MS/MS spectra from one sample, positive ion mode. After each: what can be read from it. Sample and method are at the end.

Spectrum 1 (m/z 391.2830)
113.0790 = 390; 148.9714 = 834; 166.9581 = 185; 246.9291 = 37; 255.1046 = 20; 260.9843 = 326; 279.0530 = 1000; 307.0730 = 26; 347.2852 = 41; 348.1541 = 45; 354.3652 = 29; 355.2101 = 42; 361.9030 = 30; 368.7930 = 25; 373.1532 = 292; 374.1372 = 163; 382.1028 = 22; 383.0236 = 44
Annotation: Best ion formula, uncertain: C24H39O4+. A better scan would help confirm this. Much of the strong signal is not assigned to this ion. RT 193 s.

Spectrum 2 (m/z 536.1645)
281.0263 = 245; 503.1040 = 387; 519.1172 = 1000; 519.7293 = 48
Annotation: Reads as siloxane background ion. A better scan would help confirm this. Confidence 0.93. RT 202 s.

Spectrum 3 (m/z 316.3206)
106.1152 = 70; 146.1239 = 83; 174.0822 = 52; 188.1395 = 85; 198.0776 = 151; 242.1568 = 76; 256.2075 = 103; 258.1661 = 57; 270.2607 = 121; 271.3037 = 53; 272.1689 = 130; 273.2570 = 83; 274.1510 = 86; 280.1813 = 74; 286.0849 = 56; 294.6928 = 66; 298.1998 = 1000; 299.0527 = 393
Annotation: Best ion formula, uncertain: C19H42NO2+. Much of the strong signal is not assigned to this ion. RT 215 s.

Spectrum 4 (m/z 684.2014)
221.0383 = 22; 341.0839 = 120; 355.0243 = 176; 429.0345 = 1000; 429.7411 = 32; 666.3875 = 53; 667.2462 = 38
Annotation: Reads as siloxane background ion. A better scan would help confirm this. Confidence 0.93. RT 217 s.

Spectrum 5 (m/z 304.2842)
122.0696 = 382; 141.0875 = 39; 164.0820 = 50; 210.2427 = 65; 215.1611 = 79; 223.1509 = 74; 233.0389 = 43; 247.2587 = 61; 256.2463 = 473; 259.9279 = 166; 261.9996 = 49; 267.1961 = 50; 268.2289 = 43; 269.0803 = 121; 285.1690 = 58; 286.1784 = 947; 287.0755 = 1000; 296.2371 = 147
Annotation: Best ion formula, uncertain: C17H38NO3+. A better scan would help confirm this. Much of the strong signal is not assigned to this ion. RT 218 s.

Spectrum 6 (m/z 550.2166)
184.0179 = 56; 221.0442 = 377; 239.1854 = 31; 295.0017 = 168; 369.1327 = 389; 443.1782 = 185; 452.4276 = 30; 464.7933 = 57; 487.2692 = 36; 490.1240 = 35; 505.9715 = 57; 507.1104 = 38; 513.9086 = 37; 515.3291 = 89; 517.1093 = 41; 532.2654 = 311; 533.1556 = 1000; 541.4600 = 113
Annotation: Reads as siloxane background ion. A better scan would help confirm this. Confidence 0.93. RT 229 s.

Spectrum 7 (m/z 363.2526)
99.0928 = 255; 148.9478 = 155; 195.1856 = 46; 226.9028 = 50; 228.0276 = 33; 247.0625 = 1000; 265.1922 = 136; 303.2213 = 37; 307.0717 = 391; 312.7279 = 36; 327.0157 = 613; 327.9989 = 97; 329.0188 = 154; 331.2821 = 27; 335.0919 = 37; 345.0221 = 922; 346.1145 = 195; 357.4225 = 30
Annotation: Best ion formula, uncertain: C22H35O4+. A better scan would help confirm this. Much of the strong signal is not assigned to this ion. RT 233 s.

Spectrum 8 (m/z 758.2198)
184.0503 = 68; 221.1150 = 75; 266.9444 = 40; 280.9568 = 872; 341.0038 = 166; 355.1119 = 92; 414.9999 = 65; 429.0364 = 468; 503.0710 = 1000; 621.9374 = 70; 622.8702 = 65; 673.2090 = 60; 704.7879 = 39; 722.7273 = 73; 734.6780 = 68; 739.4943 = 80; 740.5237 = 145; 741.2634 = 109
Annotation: Reads as siloxane background ion. A better scan would help confirm this. Confidence 0.93. RT 236 s.

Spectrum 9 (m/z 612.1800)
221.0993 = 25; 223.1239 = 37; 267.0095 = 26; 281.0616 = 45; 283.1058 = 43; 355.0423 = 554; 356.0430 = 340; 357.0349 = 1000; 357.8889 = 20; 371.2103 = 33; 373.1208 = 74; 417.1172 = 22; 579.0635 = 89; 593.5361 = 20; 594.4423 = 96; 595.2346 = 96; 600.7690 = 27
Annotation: Reads as siloxane background ion. A better scan would help confirm this. Confidence 0.91. RT 246 s.

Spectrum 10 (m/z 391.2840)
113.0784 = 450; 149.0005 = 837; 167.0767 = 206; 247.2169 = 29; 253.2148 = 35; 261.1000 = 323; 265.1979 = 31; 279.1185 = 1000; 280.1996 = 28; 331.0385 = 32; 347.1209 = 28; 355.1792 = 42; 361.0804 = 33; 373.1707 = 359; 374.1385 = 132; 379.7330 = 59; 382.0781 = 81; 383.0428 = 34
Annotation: Best ion formula, uncertain: C24H39O4+. A better scan would help confirm this. Much of the strong signal is not assigned to this ion. RT 253 s.

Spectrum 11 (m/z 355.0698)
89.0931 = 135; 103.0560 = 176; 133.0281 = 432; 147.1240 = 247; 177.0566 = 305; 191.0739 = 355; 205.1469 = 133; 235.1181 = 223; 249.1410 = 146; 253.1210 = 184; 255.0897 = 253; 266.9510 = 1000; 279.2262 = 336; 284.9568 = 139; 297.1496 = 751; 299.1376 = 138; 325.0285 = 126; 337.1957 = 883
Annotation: Reads as siloxane background ion. A better scan would help confirm this. Confidence 0.93. RT 255 s.

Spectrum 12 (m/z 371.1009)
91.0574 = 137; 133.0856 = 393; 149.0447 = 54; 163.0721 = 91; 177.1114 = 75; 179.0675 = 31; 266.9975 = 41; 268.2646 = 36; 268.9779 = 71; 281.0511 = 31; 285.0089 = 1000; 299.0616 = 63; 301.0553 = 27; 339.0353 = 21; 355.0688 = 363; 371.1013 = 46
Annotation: Reads as siloxane background ion. A better scan would help confirm this. Confidence 0.93. RT 255 s.

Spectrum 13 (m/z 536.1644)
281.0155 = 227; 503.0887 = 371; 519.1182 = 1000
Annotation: Reads as siloxane background ion. A better scan would help confirm this. Confidence 0.93. RT 263 s.

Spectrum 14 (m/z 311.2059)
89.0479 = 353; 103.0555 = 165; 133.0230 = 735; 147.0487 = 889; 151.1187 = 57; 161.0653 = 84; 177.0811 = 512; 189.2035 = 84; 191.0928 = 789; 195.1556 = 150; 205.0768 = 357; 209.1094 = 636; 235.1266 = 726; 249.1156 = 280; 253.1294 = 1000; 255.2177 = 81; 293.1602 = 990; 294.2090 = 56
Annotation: Best ion formula, uncertain: C14H31O7+. A better scan would help confirm this. Much of the strong signal is not assigned to this ion. RT 265 s.

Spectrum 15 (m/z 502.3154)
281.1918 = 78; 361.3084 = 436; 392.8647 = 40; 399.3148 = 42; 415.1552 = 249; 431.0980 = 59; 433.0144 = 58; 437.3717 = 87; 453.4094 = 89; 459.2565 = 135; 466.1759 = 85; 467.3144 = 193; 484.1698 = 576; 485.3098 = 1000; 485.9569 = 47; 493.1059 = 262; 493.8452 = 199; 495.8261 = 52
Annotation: Best ion formula, uncertain: C29H44NO6+. A better scan would help confirm this. Much of the strong signal is not assigned to this ion. RT 272 s.

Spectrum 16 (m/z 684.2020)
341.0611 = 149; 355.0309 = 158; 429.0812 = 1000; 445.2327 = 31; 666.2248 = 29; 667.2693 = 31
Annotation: Reads as siloxane background ion. A better scan would help confirm this. Confidence 0.93. RT 276 s.

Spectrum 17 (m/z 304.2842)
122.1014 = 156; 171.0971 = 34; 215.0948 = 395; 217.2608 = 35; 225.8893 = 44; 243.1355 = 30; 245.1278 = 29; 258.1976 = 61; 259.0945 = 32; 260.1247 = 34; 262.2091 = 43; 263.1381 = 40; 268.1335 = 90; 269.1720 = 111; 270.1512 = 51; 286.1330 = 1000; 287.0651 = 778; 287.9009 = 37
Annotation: Ion formula C17H38NO3+; adduct and structure open. A better scan would help confirm this. Much of the strong signal is not assigned to this ion. RT 279 s.

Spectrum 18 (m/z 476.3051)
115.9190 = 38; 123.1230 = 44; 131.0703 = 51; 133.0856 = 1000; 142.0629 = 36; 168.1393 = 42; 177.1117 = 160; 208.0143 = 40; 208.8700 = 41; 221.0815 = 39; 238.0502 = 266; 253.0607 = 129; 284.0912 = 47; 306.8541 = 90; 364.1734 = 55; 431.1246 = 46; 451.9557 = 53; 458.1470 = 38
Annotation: [M+NH4]+ of C20H42O11; best candidate, uncertain: decaethylene glycol, OCCOCCOCCOCCOCCOCCOCCOCCOCCOCCO. Class: Organooxygen compounds. Confidence 0.57. RT 279 s.
Peak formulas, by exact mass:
- 177.1117 C8H17O4+
- 133.0856 C6H13O3+
- 131.0703 C6H11O3+
Candidates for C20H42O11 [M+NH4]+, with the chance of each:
- 0.57 decaethylene glycol, OCCOCCOCCOCCOCCOCCOCCOCCOCCOCCO
- 0.43 other

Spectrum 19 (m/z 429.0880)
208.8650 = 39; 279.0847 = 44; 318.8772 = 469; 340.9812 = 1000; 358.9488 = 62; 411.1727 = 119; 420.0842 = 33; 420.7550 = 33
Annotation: Reads as inorganic or metal-containing ion. A better scan would help confirm this. Confidence 0.78. RT 294 s.

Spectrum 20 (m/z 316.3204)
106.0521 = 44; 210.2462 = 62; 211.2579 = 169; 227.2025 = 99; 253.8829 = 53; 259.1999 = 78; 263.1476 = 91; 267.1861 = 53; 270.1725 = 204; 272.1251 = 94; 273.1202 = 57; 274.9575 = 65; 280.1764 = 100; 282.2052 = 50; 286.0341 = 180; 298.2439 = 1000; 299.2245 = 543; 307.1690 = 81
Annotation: Best ion formula, uncertain: C19H42NO2+. Much of the strong signal is not assigned to this ion. RT 297 s.

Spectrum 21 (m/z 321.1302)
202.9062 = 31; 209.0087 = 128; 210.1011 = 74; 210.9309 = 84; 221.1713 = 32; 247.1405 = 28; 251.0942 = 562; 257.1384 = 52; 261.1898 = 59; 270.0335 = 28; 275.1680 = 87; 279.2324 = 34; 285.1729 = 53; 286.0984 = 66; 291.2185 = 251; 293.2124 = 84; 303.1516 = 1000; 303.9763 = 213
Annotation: Best ion formula, uncertain: C15H22NaO6+. A better scan would help confirm this. Much of the strong signal is not assigned to this ion. RT 304 s.

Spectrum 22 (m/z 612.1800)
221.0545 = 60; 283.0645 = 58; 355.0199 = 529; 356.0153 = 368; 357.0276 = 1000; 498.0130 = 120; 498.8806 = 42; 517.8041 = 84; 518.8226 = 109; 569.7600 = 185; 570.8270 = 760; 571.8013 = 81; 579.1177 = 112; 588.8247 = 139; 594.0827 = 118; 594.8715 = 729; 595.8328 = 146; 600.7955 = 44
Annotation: Reads as siloxane background ion. A better scan would help confirm this. Confidence 0.87. RT 312 s.

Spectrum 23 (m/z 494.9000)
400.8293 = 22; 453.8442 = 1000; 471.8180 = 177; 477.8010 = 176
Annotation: Reads as inorganic or metal-containing ion. A better scan would help confirm this. Confidence 0.74. RT 314 s.

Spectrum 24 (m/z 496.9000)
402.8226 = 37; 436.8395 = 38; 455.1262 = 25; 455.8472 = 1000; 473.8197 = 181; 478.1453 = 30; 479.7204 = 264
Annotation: Reads as inorganic or metal-containing ion. A better scan would help confirm this. Confidence 0.77. RT 319 s.

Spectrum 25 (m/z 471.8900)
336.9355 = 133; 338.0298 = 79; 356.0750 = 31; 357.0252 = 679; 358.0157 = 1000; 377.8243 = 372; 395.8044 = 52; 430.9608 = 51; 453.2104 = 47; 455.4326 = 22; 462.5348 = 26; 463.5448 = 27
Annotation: Reads as inorganic or metal-containing ion. A better scan would help confirm this. Confidence 0.58. RT 320 s.

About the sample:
Species: Homo sapiens
Acquired on: LTQ Orbitrap Velos
Preparation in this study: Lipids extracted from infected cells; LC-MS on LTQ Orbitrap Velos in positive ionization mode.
Treatment: icSARS-CoV infection
Time: 36 h post-infection
Material: cells
Strain: 2B4
Method: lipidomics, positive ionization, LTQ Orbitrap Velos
Dose: MOI 5
Data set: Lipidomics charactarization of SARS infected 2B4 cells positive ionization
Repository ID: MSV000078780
